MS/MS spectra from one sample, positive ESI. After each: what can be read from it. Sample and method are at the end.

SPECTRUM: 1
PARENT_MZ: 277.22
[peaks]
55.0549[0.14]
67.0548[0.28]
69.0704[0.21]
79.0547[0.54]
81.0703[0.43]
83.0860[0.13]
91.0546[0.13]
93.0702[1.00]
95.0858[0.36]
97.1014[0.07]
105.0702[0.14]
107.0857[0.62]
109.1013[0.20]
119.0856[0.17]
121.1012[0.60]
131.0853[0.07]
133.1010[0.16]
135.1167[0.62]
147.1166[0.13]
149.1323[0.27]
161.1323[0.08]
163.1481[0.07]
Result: By mass alone: 69.0704 C5H9+, 67.0548 C5H7+, 55.0549 C4H7+. Observed at 5.0 min.

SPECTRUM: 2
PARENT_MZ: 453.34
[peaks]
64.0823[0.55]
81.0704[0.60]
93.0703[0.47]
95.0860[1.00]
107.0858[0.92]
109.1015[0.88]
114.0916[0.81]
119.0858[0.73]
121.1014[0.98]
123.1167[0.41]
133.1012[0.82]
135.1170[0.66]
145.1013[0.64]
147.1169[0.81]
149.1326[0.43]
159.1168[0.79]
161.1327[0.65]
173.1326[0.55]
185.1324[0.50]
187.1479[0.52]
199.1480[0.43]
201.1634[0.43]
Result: By mass alone: 173.1326 C13H17+, 119.0858 C9H11+, 109.1015 C8H13+, 107.0858 C8H11+, 95.0860 C7H11+, 93.0703 C7H9+, 81.0704 C6H9+. Observed at 5.3 min.

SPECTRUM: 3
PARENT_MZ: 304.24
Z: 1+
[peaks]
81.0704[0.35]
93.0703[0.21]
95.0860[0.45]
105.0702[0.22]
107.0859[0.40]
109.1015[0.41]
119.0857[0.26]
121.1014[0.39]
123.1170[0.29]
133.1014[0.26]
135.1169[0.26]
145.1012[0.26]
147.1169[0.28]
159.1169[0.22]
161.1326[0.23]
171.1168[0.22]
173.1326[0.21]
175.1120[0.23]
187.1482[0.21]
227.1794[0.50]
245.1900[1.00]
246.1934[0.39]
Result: By mass alone: 173.1326 C13H17+, 171.1168 C13H15+, 119.0857 C9H11+, 109.1015 C8H13+, 107.0859 C8H11+, 105.0702 C8H9+, 95.0860 C7H11+, 93.0703 C7H9+, 81.0704 C6H9+. Observed at 5.1 min.

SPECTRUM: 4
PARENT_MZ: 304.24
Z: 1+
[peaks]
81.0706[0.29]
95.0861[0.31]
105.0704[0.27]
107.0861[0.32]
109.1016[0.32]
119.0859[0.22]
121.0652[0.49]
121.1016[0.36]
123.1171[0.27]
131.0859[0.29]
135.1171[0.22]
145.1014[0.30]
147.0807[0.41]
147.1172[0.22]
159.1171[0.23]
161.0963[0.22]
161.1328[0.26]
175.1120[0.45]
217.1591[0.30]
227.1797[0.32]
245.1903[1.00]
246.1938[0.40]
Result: By mass alone: 131.0859 C10H11+, 119.0859 C9H11+, 109.1016 C8H13+, 107.0861 C8H11+, 105.0704 C8H9+, 95.0861 C7H11+, 81.0706 C6H9+. Observed at 5.2 min.

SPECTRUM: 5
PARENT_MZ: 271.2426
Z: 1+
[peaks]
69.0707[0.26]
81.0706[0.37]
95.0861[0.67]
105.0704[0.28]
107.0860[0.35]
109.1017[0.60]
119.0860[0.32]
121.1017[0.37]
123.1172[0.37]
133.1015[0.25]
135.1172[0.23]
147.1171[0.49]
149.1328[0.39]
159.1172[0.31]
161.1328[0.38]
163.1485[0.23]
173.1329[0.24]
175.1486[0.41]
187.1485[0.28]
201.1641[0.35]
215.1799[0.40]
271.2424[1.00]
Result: By mass alone: 173.1329 C13H17+, 163.1485 C12H19+, 119.0860 C9H11+, 109.1017 C8H13+, 107.0860 C8H11+, 105.0704 C8H9+, 95.0861 C7H11+, 81.0706 C6H9+, 69.0707 C5H9+. Observed at 5.2 min.

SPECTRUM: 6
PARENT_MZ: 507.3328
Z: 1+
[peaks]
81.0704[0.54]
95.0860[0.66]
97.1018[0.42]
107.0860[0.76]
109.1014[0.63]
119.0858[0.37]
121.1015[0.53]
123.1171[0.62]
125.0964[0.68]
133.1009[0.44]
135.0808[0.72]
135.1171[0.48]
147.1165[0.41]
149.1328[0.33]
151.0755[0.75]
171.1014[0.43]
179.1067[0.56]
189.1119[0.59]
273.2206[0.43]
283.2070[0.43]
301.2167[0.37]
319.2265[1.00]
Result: By mass alone: 119.0858 C9H11+, 109.1014 C8H13+, 107.0860 C8H11+, 97.1018 C7H13+, 95.0860 C7H11+, 81.0704 C6H9+. Observed at 5.1 min.

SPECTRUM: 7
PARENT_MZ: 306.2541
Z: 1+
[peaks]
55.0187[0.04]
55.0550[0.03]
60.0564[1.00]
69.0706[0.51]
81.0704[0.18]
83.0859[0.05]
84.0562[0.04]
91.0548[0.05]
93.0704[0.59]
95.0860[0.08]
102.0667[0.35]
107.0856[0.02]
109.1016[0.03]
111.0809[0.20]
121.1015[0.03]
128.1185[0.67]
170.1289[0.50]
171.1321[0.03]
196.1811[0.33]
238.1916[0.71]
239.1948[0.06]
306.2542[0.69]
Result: By mass alone: 95.0860 C7H11+, 93.0704 C7H9+, 91.0548 C7H7+, 81.0704 C6H9+, 69.0706 C5H9+. Observed at 5.2 min.

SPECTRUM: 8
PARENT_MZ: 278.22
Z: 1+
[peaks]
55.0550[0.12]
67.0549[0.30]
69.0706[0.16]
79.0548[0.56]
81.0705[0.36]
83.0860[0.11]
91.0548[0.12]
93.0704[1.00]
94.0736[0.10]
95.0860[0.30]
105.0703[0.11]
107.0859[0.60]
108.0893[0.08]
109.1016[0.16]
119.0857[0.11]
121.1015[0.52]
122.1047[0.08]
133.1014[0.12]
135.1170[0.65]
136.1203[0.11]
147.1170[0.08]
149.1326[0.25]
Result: Tentatively the lipid FA 18:3;O (C18H30O3, [M+H-H2O]+). The selected precursor is its M+1 isotope peak. Observed at 5.3 min.

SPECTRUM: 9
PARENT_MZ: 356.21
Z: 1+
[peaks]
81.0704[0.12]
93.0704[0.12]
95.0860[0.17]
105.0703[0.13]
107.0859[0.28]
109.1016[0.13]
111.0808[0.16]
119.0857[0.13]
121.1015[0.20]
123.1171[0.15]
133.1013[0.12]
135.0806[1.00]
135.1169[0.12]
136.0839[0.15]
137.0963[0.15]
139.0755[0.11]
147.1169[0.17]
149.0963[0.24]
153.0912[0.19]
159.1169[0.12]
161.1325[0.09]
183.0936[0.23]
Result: By mass alone: 119.0857 C9H11+, 109.1016 C8H13+, 107.0859 C8H11+, 105.0703 C8H9+, 95.0860 C7H11+, 93.0704 C7H9+, 81.0704 C6H9+. Observed at 5.2 min.

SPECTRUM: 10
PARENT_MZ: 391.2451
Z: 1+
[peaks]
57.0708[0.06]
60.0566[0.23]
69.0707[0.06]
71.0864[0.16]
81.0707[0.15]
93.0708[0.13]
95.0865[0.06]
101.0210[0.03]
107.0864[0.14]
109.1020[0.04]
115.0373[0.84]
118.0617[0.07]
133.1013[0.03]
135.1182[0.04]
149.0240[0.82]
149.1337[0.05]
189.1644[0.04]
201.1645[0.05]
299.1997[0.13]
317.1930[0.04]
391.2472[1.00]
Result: By mass alone: 107.0864 C8H11+, 95.0865 C7H11+, 93.0708 C7H9+, 81.0707 C6H9+, 71.0864 C5H11+, 69.0707 C5H9+, 57.0708 C4H9+. Observed at 5.0 min.

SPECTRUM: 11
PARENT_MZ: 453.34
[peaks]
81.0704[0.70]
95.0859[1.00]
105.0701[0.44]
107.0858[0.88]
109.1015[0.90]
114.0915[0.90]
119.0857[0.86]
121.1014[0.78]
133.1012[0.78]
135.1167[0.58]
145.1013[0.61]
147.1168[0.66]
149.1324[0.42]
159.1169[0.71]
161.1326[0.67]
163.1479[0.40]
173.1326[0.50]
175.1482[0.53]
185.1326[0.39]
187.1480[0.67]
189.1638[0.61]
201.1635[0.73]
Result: By mass alone: 173.1326 C13H17+, 119.0857 C9H11+, 109.1015 C8H13+, 107.0858 C8H11+, 105.0701 C8H9+, 95.0859 C7H11+, 81.0704 C6H9+. Observed at 5.3 min.

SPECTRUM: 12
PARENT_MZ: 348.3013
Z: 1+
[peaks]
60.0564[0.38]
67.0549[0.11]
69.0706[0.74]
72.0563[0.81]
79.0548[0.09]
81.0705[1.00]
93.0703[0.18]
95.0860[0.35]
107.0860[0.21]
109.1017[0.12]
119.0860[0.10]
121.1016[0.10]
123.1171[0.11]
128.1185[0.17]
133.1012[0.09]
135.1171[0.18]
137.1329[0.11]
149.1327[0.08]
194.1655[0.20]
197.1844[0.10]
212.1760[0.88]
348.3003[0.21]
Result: By mass alone: 137.1329 C10H17+, 119.0860 C9H11+, 109.1017 C8H13+, 107.0860 C8H11+, 95.0860 C7H11+, 93.0703 C7H9+, 81.0705 C6H9+, 79.0548 C6H7+, 69.0706 C5H9+, 67.0549 C5H7+. Observed at 5.1 min.

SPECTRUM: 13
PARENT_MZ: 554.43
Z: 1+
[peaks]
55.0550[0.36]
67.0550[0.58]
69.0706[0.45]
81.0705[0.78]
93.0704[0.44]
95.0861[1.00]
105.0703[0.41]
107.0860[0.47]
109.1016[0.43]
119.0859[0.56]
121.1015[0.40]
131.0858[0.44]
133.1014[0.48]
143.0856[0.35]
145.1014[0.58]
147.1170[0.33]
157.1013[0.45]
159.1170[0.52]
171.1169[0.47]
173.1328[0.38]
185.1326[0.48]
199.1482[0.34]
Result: By mass alone: 173.1328 C13H17+, 171.1169 C13H15+, 157.1013 C12H13+, 143.0856 C11H11+, 131.0858 C10H11+, 119.0859 C9H11+, 109.1016 C8H13+, 107.0860 C8H11+, 105.0703 C8H9+, 95.0861 C7H11+, 93.0704 C7H9+, 81.0705 C6H9+, 69.0706 C5H9+, 67.0550 C5H7+, 55.0550 C4H7+. Observed at 5.3 min.

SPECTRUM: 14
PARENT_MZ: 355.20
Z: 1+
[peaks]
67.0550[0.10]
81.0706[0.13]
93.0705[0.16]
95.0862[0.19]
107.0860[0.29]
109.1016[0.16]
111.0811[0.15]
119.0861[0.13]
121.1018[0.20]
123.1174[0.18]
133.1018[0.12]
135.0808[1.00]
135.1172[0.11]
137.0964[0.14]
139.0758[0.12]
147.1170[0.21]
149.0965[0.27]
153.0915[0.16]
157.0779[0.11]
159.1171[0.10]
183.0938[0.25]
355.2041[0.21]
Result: By mass alone: 119.0861 C9H11+, 111.0811 C7H11O+, 109.1016 C8H13+, 107.0860 C8H11+, 95.0862 C7H11+, 93.0705 C7H9+, 81.0706 C6H9+, 67.0550 C5H7+. Observed at 5.2 min.

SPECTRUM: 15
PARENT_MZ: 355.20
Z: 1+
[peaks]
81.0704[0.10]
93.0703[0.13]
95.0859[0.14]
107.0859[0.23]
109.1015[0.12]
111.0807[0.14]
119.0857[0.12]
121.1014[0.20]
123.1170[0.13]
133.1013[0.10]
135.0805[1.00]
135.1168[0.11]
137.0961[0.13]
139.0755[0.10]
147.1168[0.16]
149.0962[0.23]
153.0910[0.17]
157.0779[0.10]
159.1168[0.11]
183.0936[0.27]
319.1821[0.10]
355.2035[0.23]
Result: By mass alone: 119.0857 C9H11+, 109.1015 C8H13+, 107.0859 C8H11+, 95.0859 C7H11+, 93.0703 C7H9+, 81.0704 C6H9+. Observed at 5.2 min.

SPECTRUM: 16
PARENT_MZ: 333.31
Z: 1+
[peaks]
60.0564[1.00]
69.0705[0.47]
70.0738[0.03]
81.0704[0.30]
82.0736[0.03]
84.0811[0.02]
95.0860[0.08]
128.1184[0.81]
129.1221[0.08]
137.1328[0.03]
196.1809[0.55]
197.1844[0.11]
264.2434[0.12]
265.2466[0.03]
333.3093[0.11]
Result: Likely formula C21H37N3 ([M+H]+, ion C21H38N3+). The selected precursor is its M+1 isotope peak. Observed at 5.3 min.

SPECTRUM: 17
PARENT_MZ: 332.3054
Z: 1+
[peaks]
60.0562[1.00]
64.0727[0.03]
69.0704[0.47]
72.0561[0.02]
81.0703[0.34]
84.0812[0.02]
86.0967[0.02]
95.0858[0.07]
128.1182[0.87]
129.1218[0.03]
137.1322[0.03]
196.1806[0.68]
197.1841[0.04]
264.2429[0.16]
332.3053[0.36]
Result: By mass alone: 128.1182 C6H14N3+, 95.0858 C7H11+, 81.0703 C6H9+, 69.0704 C5H9+. Observed at 5.2 min.

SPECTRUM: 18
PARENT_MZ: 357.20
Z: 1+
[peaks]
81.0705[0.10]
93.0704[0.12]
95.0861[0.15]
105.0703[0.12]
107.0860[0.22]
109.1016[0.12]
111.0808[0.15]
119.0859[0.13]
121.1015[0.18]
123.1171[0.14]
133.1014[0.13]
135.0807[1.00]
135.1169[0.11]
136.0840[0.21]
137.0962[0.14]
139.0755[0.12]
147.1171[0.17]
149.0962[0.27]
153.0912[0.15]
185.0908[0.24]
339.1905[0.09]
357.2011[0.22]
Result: By mass alone: 119.0859 C9H11+, 109.1016 C8H13+, 107.0860 C8H11+, 105.0703 C8H9+, 95.0861 C7H11+, 93.0704 C7H9+, 81.0705 C6H9+. Observed at 5.2 min.

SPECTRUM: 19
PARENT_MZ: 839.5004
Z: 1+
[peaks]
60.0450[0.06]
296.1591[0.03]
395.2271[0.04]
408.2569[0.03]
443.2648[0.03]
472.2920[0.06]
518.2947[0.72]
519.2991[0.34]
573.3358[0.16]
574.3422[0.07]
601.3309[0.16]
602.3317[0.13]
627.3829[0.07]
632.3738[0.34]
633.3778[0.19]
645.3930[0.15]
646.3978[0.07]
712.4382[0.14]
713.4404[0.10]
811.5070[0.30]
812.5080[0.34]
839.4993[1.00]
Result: By mass alone: 60.0450 C2H6NO+. Observed at 5.1 min.

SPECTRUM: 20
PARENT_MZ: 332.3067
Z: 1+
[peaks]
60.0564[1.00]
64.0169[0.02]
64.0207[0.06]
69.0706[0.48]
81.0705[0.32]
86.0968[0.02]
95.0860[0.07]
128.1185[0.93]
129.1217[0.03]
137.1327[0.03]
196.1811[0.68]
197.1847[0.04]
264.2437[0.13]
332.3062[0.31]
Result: By mass alone: 95.0860 C7H11+, 81.0705 C6H9+, 69.0706 C5H9+. Observed at 5.2 min.

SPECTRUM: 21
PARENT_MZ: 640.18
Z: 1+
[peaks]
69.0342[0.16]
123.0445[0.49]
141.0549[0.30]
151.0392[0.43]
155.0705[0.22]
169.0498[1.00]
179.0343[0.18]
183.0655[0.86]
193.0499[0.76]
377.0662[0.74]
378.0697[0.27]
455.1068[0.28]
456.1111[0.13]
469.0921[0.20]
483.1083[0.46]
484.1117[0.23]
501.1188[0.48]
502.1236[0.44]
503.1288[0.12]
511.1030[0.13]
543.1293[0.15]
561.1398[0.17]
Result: By mass alone: 69.0342 C4H5O+. Observed at 4.9 min.

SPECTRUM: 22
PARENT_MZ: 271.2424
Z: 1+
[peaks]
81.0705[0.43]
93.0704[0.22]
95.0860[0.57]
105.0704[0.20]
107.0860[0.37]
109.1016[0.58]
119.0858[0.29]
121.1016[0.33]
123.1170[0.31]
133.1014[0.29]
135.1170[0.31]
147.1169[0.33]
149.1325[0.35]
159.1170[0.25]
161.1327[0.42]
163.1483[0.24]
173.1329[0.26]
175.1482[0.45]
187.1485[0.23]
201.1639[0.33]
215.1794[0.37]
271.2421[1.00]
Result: By mass alone: 173.1329 C13H17+, 163.1483 C12H19+, 119.0858 C9H11+, 109.1016 C8H13+, 107.0860 C8H11+, 105.0704 C8H9+, 95.0860 C7H11+, 93.0704 C7H9+, 81.0705 C6H9+. Observed at 5.3 min.

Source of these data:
Organism: Euphorbiaceae
Instrument: Q-Exactive Plus
Preparation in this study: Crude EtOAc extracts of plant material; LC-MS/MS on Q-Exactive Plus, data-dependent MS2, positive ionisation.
Setting: New Caledonia
Extract: ethyl acetate
Material: plant crude extract
Method: Q-Exactive Plus, ddMS2, positive mode
Title: New Caledonian Euphorbiaceae part2
Repository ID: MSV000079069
